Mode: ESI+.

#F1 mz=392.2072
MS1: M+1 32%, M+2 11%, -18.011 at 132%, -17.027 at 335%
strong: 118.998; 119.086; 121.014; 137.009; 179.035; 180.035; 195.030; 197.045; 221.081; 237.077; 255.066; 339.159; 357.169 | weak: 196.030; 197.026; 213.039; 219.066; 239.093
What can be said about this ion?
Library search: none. Candidate ion formulas, none certain: C21H30NO6+ (88% of fragment height). Losses from the precursor: H2O + NH3 to 357.169. RT = 1190 s Energy setting: 15.

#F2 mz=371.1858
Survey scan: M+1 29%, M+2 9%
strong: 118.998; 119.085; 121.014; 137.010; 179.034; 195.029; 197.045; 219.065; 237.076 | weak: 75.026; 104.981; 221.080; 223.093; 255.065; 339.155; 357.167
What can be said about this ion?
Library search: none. Candidate ion formulas, none certain: C22H27O5+ (86% of fragment height). If C22H27O5+: main product ions: 357.167 C21H25O5+, 339.155 C21H23O4+, 255.065 C15H11O4+, 237.076 C12H13O5+, 223.093 C12H15O4+, 221.080 C12H13O4+, 219.065 C12H11O4+, 197.045 C9H9O5+, 195.029 C9H7O5+, 179.034 C9H7O4+, 121.014 C3H5O5+, 119.085 C9H11+, 118.998 C3H3O5+, 104.981 C2HO5+. RT = 1190 s Energy setting: 15.

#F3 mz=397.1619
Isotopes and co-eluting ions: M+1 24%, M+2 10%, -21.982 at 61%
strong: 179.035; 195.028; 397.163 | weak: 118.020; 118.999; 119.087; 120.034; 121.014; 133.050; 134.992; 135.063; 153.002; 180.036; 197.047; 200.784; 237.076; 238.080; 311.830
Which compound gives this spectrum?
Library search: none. No confident formula. RT = 1192 s Energy setting: 15.

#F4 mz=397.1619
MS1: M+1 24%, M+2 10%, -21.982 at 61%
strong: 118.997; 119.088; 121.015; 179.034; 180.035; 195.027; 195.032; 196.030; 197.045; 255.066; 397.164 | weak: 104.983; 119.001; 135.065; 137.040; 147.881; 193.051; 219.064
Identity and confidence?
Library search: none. No confident formula. RT = 1193 s Energy setting: 15.

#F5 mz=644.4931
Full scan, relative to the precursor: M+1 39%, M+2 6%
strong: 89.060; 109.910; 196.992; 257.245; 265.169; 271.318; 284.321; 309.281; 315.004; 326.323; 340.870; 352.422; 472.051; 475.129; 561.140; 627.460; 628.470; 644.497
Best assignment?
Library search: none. No confident formula. Losses from the precursor: NH3 to 627.460. RT = 1193 s Energy setting: 15.

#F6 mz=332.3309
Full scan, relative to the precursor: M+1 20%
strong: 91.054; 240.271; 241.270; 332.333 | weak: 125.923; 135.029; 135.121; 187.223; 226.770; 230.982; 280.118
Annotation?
Ion formula C23H42N+; adduct and structure open. A better scan would help confirm this. RT = 1195 s Energy setting: 15.

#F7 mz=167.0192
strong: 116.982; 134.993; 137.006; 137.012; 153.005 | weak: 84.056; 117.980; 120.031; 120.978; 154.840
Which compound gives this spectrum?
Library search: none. Candidate ion formulas, none certain: C5H11O2S2+ (58% of fragment height). Losses from the precursor: CH4O to 134.993. RT = 1198 s Energy setting: 15.

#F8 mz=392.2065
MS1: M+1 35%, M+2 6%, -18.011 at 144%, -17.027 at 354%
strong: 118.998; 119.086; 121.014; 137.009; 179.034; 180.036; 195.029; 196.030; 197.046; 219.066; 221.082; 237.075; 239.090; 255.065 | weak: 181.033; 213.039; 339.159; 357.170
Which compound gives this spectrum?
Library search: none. Candidate ion formulas, none certain: C21H30NO6+ (85% of fragment height). If C21H30NO6+: assigned ions: 357.170 C21H25O5+, 339.159 C21H23O4+, 239.090 C12H15O5+, 237.075 C12H13O5+, 221.082 C12H13O4+, 219.066 C12H11O4+, 213.039 C9H9O6+, 195.029 C9H7O5+, 179.034 C9H7O4+, 137.009 C3H5O6+, 121.014 C3H5O5+, 119.086 C9H11+, 118.998 C3H3O5+. RT = 1202 s Energy setting: 15.

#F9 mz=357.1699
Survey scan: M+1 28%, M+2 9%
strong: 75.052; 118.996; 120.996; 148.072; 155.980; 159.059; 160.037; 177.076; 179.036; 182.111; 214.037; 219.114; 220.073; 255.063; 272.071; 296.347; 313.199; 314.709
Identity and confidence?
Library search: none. No confident formula. RT = 1203 s Energy setting: 15.

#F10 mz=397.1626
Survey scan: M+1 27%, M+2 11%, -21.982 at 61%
strong: 118.999; 131.029; 179.034 [C9H7O4+]; 193.051; 195.029 [C9H7O5+]; 197.045 [C9H9O5+]; 255.070; 397.162 [precursor] | weak: 91.054 [C7H7+]; 134.992 [C3H3O6+]; 149.992; 194.048; 195.024; 197.023; 208.037; 221.050; 235.059 [C12H11O5+ (loss of C11H14O)]; 322.244
Annotation?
Tentative composition C23H25O6+. (p = 0.57). RT = 1203 s Energy setting: 15.

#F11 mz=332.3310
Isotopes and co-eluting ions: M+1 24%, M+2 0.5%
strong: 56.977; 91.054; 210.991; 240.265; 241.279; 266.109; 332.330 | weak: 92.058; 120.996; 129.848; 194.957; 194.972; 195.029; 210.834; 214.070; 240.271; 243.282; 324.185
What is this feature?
[M]+ of C23H42N; a weak lead is Benzyl-dimethyl-tetradecylammonium, CCCCCCCCCCCCCC[N+](C)(C)Cc1ccccc1 or something close to it. RT = 1205 s Energy setting: 15.

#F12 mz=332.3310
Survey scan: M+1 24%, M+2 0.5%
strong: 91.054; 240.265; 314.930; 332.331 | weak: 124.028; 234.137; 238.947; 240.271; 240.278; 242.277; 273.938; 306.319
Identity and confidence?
[M]+ of C23H42N; a weak lead is Benzyl-dimethyl-tetradecylammonium, CCCCCCCCCCCCCC[N+](C)(C)Cc1ccccc1 or something close to it. RT = 1206 s Energy setting: 15.

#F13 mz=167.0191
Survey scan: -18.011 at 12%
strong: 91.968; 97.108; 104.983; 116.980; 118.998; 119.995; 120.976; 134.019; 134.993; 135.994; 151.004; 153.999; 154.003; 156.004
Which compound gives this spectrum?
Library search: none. No confident formula. Losses from the precursor: CH4O to 134.993, C2H6O to 120.976. RT = 1208 s Energy setting: 15.

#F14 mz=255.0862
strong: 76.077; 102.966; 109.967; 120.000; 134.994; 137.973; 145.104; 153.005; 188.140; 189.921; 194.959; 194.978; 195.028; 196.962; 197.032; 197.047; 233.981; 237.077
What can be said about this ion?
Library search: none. No confident formula. The spectrum may be mixed. RT = 1211 s Energy setting: 15.

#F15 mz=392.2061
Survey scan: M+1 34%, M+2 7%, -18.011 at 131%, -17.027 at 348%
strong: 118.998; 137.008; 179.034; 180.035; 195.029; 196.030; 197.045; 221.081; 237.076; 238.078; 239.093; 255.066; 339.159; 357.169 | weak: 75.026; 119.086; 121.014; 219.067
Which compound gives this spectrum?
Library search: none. No confident formula. Losses from the precursor: H2O + NH3 to 357.169. RT = 1214 s Energy setting: 15.

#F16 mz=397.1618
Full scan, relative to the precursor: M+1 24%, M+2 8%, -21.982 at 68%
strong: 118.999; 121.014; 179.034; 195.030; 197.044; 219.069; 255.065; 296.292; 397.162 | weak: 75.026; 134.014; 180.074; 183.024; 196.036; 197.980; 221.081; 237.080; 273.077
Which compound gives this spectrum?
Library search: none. No confident formula. RT = 1215 s Energy setting: 15.

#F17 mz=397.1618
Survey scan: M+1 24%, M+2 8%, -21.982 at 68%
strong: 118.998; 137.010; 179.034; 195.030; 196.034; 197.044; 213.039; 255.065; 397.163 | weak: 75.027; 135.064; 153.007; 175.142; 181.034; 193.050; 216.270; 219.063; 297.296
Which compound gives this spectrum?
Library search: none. No confident formula. RT = 1215 s Energy setting: 15.

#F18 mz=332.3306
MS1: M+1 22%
strong: 91.054 [C7H7+]; 240.265 [C16H34N+ (loss of C7H8)]; 241.273; 332.331 [precursor] | weak: 72.082 [C4H10N+]; 118.085; 163.110; 192.984; 194.960; 195.030; 247.096; 256.905; 258.916; 307.377; 330.032
Identity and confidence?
[M]+ of C23H42N; a weak lead is Benzyl-dimethyl-tetradecylammonium, CCCCCCCCCCCCCC[N+](C)(C)Cc1ccccc1 or something close to it. Likely class: Benzene and substituted derivatives. A better scan would help confirm this. (p = 0.52). RT = 1217 s Energy setting: 15.
Chance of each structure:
52% Benzyl-dimethyl-tetradecylammonium, CCCCCCCCCCCCCC[N+](C)(C)Cc1ccccc1 as [M]+
4% Piptamine(antibiotic), CCCCCCCCCCCCCCCN(C)Cc1ccccc1 as [M+H]+
4% N-benzylhexadecan-1-amine, CCCCCCCCCCCCCCCCNCc1ccccc1 as [M+H]+
40% other

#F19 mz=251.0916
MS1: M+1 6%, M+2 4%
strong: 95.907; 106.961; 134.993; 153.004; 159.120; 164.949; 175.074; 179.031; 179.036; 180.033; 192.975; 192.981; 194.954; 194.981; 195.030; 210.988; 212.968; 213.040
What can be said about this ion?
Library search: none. No confident formula. Losses from the precursor: C4H8 to 195.030. RT = 1218 s Energy setting: 15.

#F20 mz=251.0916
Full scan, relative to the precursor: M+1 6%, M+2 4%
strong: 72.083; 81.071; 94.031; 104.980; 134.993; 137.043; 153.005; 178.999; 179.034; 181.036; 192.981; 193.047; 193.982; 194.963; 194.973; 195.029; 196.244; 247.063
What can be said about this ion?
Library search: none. No confident formula. Losses from the precursor: C4H8 to 195.029. RT = 1218 s Energy setting: 15.

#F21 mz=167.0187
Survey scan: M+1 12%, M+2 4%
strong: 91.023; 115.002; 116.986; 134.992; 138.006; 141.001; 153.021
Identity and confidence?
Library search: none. No confident formula. Losses from the precursor: CH4O to 134.992. RT = 1219 s Energy setting: 15.

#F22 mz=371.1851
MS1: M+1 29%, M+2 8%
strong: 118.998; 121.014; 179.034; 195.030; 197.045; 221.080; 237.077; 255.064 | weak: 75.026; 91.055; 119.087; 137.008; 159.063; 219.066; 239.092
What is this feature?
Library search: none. Candidate ion formulas, none certain: C22H27O5+ (87% of fragment height). If C22H27O5+: fragments: 255.064 C15H11O4+, 239.092 C12H15O5+, 237.077 C12H13O5+, 221.080 C12H13O4+, 219.066 C12H11O4+, 197.045 C9H9O5+, 195.030 C9H7O5+, 179.034 C9H7O4+, 159.063 C7H11O4+, 121.014 C3H5O5+, 119.087 C9H11+, 118.998 C3H3O5+, 91.055 C7H7+. RT = 1221 s Energy setting: 15.

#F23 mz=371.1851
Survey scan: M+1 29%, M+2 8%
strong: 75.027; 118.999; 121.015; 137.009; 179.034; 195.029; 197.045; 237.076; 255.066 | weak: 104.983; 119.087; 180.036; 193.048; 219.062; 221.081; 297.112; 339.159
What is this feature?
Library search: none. No confident formula. RT = 1222 s Energy setting: 15.

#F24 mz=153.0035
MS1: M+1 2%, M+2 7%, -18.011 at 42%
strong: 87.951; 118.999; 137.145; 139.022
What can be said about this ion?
Tentative composition C4H9O2S2+. A better scan would help confirm this. Some main peaks are unassigned, so the spectrum may be mixed. RT = 1223 s Energy setting: 15.

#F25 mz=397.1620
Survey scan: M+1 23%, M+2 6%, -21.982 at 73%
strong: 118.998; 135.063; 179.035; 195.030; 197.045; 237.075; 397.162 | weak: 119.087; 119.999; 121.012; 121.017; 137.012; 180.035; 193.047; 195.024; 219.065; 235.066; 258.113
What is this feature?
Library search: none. No confident formula. RT = 1227 s Energy setting: 15.

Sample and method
Mass spectrometer: Waters SYNAPT G2-S
